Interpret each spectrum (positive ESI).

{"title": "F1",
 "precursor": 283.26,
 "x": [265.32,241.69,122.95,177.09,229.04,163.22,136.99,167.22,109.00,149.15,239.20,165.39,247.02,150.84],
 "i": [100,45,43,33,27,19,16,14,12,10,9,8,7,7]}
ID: Best ion formula, uncertain: C18H35O2+. The call may need more than this one scan. Observed at 326 s. CE 35.

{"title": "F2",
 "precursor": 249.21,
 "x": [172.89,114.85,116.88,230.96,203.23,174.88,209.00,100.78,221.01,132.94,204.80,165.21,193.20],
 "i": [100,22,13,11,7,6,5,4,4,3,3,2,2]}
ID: Best ion formula, uncertain: C13H29O4+. The call may need more than this one scan. Observed at 336 s. CE 35.

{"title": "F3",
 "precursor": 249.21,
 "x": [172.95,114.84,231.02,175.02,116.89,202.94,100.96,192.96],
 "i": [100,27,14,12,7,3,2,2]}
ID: Best ion formula, uncertain: C13H29O4+. The call may need more than this one scan. The spectrum may be mixed. Observed at 382 s. CE 35.

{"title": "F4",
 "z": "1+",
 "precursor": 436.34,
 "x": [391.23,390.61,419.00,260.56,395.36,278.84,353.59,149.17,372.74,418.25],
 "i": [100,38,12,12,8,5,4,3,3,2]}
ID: Best ion formula, uncertain: C26H46NO4+. The call may need more than this one scan. Observed at 397 s. CE 35.

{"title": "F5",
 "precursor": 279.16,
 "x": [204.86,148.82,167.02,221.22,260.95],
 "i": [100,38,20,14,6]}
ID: Best ion formula, uncertain: C16H23O4+. The call may need more than this one scan. Observed at 407 s. CE 35.

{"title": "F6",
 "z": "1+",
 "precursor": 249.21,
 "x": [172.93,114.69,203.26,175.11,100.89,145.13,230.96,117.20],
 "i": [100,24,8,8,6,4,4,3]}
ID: Best ion formula, uncertain: C13H29O4+. The call may need more than this one scan. Observed at 413 s. CE 35.

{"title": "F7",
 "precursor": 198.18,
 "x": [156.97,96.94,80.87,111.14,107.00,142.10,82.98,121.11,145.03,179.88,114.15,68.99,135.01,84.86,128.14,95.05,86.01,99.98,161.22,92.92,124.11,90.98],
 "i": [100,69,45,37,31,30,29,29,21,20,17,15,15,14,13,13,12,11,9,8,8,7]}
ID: Best ion formula, uncertain: C12H24NO+. The call may need more than this one scan. Observed at 419 s. CE 35.

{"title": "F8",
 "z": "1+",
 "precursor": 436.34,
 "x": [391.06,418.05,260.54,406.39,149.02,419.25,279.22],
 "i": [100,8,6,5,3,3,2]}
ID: Best ion formula, uncertain: C26H46NO4+. The call may need more than this one scan. Observed at 452 s. CE 35.

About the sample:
Instrument: LTQ-FT (Thermo Fisher Scientific)
This injection: blank or medium control
Data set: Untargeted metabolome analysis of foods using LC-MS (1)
